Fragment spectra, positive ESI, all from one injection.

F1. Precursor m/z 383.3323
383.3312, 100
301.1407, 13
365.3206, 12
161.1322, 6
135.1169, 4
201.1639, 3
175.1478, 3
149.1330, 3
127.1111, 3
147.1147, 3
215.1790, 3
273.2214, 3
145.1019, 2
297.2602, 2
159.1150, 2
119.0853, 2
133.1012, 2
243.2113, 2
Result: Tentative composition C27H43O+. Class: Steroids and steroid derivatives. Estimated probability 0.89. tR 574 s.
Annotated peaks: m/z 119.0853 C9H11+ | m/z 127.1111 C8H15O+ | m/z 133.1012 C10H13+ | m/z 135.1169 C10H15+ | m/z 145.1019 C11H13+ | m/z 149.1330 C11H17+ | m/z 161.1322 C12H17+ | m/z 175.1478 C13H19+ | m/z 201.1639 C15H21+ | m/z 215.1790 C16H23+ | m/z 243.2113 C18H27+ | m/z 273.2214 C19H29O+ | m/z 365.3206 C27H41+ (loss of H2O) | m/z 383.3312 C27H43O+ (precursor)
Structure candidates, most likely first: CC(C)C(=O)CCC(C)C1CCC2C3=CC=C4CCCCC4(C)C3CCC21C as [M+H]+, p=0.30 | 24-oxocholesterol (LMST01010133), CC(C)C(=O)CCC(C)C1CCC2C3CC=C4CC(O)CCC4(C)C3CCC12C as [M+H-H2O]+, p=0.11 | none of these, p=0.59

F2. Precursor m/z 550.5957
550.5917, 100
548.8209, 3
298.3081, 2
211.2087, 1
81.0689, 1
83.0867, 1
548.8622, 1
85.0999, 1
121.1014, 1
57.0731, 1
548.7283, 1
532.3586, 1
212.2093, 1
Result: By mass alone: 121.1014 C9H13+, 85.0999 C6H13+. Formula: undetermined. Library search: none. tR 575 s.

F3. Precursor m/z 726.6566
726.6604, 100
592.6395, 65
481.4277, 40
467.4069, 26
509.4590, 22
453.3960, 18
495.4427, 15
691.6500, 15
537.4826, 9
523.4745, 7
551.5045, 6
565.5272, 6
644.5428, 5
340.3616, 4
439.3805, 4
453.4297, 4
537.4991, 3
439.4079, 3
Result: Tentative composition C44H88NO6+. Class: Glycerolipids. Estimated probability 0.89. tR 576 s.
Annotated peaks: m/z 439.3805 C27H51O4+ | m/z 453.3960 C28H53O4+ | m/z 453.4297 C29H57O3+ | m/z 467.4069 C29H55O4+ | m/z 481.4277 C30H57O4+ | m/z 495.4427 C31H59O4+ | m/z 509.4590 C32H61O4+ | m/z 523.4745 C33H63O4+ | m/z 551.5045 C35H67O4+ | m/z 592.6395 C40H82NO+ | m/z 726.6604 C44H88NO6+ (precursor)

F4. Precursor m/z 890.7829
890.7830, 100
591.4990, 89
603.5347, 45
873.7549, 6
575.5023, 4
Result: Tentative composition C55H104NO7+. tR 576 s.
Annotated peaks: m/z 575.5023 C37H67O4+ | m/z 591.4990 C37H67O5+ | m/z 603.5347 C39H71O4+ | m/z 873.7549 C55H101O7+ (loss of NH3) | m/z 890.7830 C55H104NO7+ (precursor)

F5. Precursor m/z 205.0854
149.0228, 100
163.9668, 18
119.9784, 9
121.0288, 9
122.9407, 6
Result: Tentatively Monobutyl phthalate, CCCCOC(=O)c1ccccc1C(=O)O or a related isomer (C12H14O4, [M+H-H2O]+). Class: Benzene and substituted derivatives. Estimated probability 0.53. tR 577 s.
Annotated peaks: m/z 121.0288 C7H5O2+ (loss of C5H8O) | m/z 149.0228 C8H5O3+ (loss of C4H8)
Structure candidates for C12H14O4 [M+H-H2O]+, most likely first: Monobutyl phthalate, CCCCOC(=O)c1ccccc1C(=O)O, p=0.40 | none of these, p=0.60

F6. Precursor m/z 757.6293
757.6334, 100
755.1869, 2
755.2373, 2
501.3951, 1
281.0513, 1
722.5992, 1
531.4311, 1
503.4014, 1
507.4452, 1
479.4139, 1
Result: Composition C46H86NaO6+; not identified further. This ion alone may not settle the call. tR 582 s.

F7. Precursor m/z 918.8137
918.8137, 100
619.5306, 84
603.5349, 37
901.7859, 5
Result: Tentative composition C57H108NO7+. tR 584 s.
Annotated peaks: m/z 603.5349 C39H71O4+ | m/z 619.5306 C39H71O5+ | m/z 901.7859 C57H105O7+ (loss of NH3) | m/z 918.8137 C57H108NO7+ (precursor)

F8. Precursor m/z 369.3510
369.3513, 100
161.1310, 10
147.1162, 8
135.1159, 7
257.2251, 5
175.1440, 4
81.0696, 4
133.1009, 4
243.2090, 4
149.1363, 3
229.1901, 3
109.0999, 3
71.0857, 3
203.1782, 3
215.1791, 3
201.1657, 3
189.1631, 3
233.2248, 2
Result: Composition C27H45+; not identified further. Class: Steroids and steroid derivatives. Estimated probability 1.00. tR 587 s.
Annotated peaks: m/z 71.0857 C5H11+ | m/z 81.0696 C6H9+ | m/z 109.0999 C8H13+ | m/z 133.1009 C10H13+ | m/z 135.1159 C10H15+ | m/z 147.1162 C11H15+ | m/z 189.1631 C14H21+ | m/z 203.1782 C15H23+ | m/z 215.1791 C16H23+ | m/z 233.2248 C17H29+ | m/z 243.2090 C18H27+ | m/z 257.2251 C19H29+ | m/z 369.3513 C27H45+ (precursor)
Structure candidates, most likely first: Cholesterol, CC(C)CCCC(C)C1CCC2C3CC=C4CC(O)CCC4(C)C3CCC12C as [M+H-H2O]+, p=0.24 | 5-beta-cholestan-3-beta,6-beta-diol, CC(C)CCCC(C)C1CCC2C3CC(O)C4CC(O)CCC4(C)C3CCC12C as [M+H-2H2O]+, p=0.11 | CCC(CC)CC(C)C1CCC2C3CC=C4CC(O)CCC4(C)C3CCC12C as [M+H-H2O]+, p=0.08 | CC(CCC(C)(C)C)C1CCC2C3CC=C4CC(O)CCC4(C)C3CCC12C as [M+H-H2O]+, p=0.07 | CCCCCCC(C)C1CCC2C3CC=C4CC(O)CCC4(C)C3CCC12C as [M+H-H2O]+, p=0.06 | none of these, p=0.44

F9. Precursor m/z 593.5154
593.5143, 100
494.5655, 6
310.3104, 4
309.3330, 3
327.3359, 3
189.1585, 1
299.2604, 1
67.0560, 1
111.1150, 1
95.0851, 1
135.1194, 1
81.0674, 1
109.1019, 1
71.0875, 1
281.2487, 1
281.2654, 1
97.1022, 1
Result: Tentative composition C37H69O5+. tR 587 s.

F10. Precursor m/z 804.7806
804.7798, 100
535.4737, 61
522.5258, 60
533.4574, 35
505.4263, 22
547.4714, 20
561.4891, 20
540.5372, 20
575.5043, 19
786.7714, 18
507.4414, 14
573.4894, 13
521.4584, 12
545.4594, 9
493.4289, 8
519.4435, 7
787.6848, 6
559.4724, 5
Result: Tentative composition C52H102NO4+. Estimated probability 0.53. tR 588 s.
Annotated peaks: m/z 507.4414 C32H59O4+ | m/z 521.4584 C33H61O4+ | m/z 522.5258 C34H68NO2+ | m/z 535.4737 C34H63O4+ | m/z 540.5372 C34H70NO3+ | m/z 786.7714 C52H100NO3+ (loss of H2O) | m/z 804.7798 C52H102NO4+ (precursor)
Structure candidates for C52H101NO4 [M+H]+, most likely first: CCCCCCCCC=CCCCCCCCC(=O)OCC(NC(=O)CCCCCCCCCCCCCCC)C(O)CCCCCCCCCCCCCCC (in silico), p=0.14 | none of these, p=0.86

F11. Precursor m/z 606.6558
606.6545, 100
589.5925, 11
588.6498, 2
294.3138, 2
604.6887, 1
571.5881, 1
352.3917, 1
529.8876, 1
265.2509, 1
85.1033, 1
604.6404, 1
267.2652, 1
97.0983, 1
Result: Likely inorganic or metal-containing ion. Estimated probability 0.80. tR 591 s.

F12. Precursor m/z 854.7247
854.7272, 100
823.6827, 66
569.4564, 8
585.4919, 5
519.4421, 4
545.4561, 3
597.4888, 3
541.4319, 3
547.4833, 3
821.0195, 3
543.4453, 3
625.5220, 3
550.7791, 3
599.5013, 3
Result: C54H96NO6+; most likely C54H92O6 as [M+NH4]+. No structure assigned. Class: Glycerolipids. Estimated probability 0.85. tR 594 s.
Annotated peaks: m/z 519.4421 C33H59O4+ | m/z 545.4561 C35H61O4+ | m/z 547.4833 C39H63O+ | m/z 569.4564 C37H61O4+ | m/z 597.4888 C39H65O4+ | m/z 599.5013 C39H67O4+ | m/z 625.5220 C41H69O4+ | m/z 823.6827 C53H91O6+ (loss of CH5N) | m/z 854.7272 C54H96NO6+ (precursor)

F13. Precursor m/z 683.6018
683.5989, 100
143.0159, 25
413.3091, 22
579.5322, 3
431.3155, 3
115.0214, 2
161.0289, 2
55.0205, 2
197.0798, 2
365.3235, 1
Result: Tentatively octadecyl 3-(3-octadecoxy-3-oxopropyl)sulfanylpropanoate, CCCCCCCCCCCCCCCCCCOC(=O)CCSCCC(=O)OCCCCCCCCCCCCCCCCCC or a related isomer (C42H82O4S, [M+H]+). Estimated probability 0.60. tR 598 s.
Annotated peaks: m/z 115.0214 C5H7OS+ | m/z 143.0159 C6H7O2S+ | m/z 365.3235 C24H45S+ | m/z 413.3091 C24H45O3S+ | m/z 431.3155 C24H47O4S+ | m/z 579.5322 C37H71O4+ | m/z 683.5989 C42H83O4S+ (precursor)
Structure candidates for C42H82O4S [M+H]+, most likely first: octadecyl 3-(3-octadecoxy-3-oxopropyl)sulfanylpropanoate, CCCCCCCCCCCCCCCCCCOC(=O)CCSCCC(=O)OCCCCCCCCCCCCCCCCCC, p=0.60 | none of these, p=0.40

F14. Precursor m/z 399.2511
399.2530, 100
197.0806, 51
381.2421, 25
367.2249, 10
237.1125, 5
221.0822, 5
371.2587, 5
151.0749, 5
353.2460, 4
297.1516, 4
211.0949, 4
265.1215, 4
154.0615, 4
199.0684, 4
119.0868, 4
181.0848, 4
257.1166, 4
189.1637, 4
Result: Tentative composition C25H35O4+. This scan alone may not settle the call. Estimated probability 0.85. tR 600 s.
Annotated peaks: m/z 151.0749 C9H11O2+ | m/z 181.0848 C10H13O3+ | m/z 189.1637 C14H21+ | m/z 197.0806 C10H13O4+ | m/z 211.0949 C11H15O4+ | m/z 221.0822 C12H13O4+ | m/z 237.1125 C13H17O4+ | m/z 257.1166 C16H17O3+ | m/z 353.2460 C24H33O2+ (loss of CH2O2) | m/z 367.2249 C24H31O3+ (loss of CH4O) | m/z 371.2587 C24H35O3+ (loss of CO) | m/z 381.2421 C25H33O3+ (loss of H2O) | m/z 399.2530 C25H35O4+ (precursor)
Structure candidates for C25H34O4 [M+H]+, most likely first: COC1=C(OC)C(=O)C(CCCCCCCCCCc2ccccc2)=C(C)C1=O, p=0.34 | none of these, p=0.66

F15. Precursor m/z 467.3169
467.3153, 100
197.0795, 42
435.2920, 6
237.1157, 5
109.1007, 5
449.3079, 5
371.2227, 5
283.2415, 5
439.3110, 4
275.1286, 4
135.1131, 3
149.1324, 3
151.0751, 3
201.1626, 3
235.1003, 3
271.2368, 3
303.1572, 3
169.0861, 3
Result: Losses from the precursor: H2O to 449.3079, CH4O to 435.2920. By mass alone: 149.1324 C11H17+, 109.1007 C8H13+. Formula: undetermined. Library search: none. tR 600 s.

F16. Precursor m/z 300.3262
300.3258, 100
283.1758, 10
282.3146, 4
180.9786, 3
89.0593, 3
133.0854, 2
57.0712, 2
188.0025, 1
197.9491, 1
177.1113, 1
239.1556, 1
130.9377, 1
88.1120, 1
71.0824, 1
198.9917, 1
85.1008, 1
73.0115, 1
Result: Tentative composition C19H42NO+. tR 602 s.

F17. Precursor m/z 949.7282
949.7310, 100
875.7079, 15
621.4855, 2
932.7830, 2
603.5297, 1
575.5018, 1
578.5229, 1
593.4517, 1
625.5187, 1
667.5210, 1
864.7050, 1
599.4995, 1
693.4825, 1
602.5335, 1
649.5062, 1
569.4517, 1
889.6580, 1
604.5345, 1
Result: Composition C61H98NaO6+; not identified further. This ion alone may not settle the call. tR 604 s.

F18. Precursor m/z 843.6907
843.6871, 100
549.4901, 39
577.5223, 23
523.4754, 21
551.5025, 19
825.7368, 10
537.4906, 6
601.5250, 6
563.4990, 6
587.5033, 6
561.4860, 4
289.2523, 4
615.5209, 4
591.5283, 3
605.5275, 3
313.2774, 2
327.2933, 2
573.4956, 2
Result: Tentative composition C51H96KO6+. tR 621 s.
Annotated peaks: m/z 289.2523 C20H33O+ | m/z 523.4754 C33H63O4+ | m/z 537.4906 C34H65O4+ | m/z 549.4901 C35H65O4+ | m/z 551.5025 C35H67O4+ | m/z 561.4860 C36H65O4+ | m/z 563.4990 C36H67O4+ | m/z 573.4956 C36H70KO2+ | m/z 577.5223 C37H69O4+ | m/z 587.5033 C38H67O4+ | m/z 591.5283 C40H72K+ | m/z 605.5275 C37H74KO3+ | m/z 843.6871 C51H96KO6+ (precursor)

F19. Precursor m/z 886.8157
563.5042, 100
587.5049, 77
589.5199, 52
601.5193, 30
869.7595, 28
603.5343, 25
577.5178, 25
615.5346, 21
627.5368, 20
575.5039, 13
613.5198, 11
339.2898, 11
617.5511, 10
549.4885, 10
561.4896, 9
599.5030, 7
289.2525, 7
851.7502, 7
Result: Formula: undetermined. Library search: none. tR 622 s.

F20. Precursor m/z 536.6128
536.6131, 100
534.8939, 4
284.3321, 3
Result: Composition C37H78N+; not identified further. This scan alone may not settle the call. tR 626 s.

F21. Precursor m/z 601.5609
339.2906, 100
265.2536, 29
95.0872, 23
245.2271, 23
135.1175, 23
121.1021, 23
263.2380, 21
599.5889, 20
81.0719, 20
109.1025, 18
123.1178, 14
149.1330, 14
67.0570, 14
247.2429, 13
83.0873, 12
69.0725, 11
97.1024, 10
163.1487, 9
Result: By mass alone: 163.1487 C12H19+, 149.1330 C11H17+, 135.1175 C10H15+, 123.1178 C9H15+, 121.1021 C9H13+. Formula: undetermined. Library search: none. tR 626 s.

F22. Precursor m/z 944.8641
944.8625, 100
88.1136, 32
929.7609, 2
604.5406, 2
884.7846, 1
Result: Tentative composition C60H114NO6+. This scan alone may not settle the call. tR 627 s.

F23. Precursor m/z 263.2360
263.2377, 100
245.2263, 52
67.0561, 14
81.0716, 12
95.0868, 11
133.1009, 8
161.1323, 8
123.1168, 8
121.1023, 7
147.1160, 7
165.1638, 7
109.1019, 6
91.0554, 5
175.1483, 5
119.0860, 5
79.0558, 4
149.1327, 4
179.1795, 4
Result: Composition C18H31O+; not identified further. Class: Fatty Acyls. Estimated probability 1.00. tR 628 s.
Annotated peaks: m/z 109.1019 C8H13+ | m/z 119.0860 C9H11+ | m/z 123.1168 C9H15+ | m/z 133.1009 C10H13+ | m/z 147.1160 C11H15+ | m/z 149.1327 C11H17+ | m/z 161.1323 C12H17+ | m/z 165.1638 C12H21+ (loss of C6H10O) | m/z 175.1483 C13H19+ (loss of C5H12O) | m/z 179.1795 C13H23+ (loss of C5H8O) | m/z 245.2263 C18H29+ (loss of H2O) | m/z 263.2377 C18H31O+ (precursor)

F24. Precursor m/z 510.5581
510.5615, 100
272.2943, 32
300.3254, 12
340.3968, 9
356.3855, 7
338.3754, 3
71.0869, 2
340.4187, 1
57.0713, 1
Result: C34H72NO+; most likely C34H72NO as [M]+. No structure assigned. Estimated probability 0.75. tR 628 s.
Annotated peaks: m/z 272.2943 C17H38NO+ | m/z 300.3254 C19H42NO+ | m/z 338.3754 C23H48N+ | m/z 510.5615 C34H72NO+ (precursor)
Structure candidates for C34H72NO [M]+, most likely first: CCCCCCCCCCCCCCCCC[N+](CCO)(CCCC)CCCCCCCCCCC (in silico), p=0.14 | none of these, p=0.86

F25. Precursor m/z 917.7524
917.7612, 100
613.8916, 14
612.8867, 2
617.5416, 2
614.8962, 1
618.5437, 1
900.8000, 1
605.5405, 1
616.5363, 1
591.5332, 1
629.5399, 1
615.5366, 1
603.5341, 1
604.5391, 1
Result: Tentative composition C58H102NaO6+. This ion alone may not settle the call. tR 629 s.

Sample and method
Source: Homo sapiens
Sample: medium: delipidated serum DMEM; time: 24 h; treatment: oleic acid; material: cells; genotype: GCKR P446L variant overexpression; strain: Huh7 Lok cell line; method: QTOF positive mode; dose: 200 uM
Dataset: Metabolomics Workbench ST000685 - GNPS - Lipidomics analysis for human liver cell lines
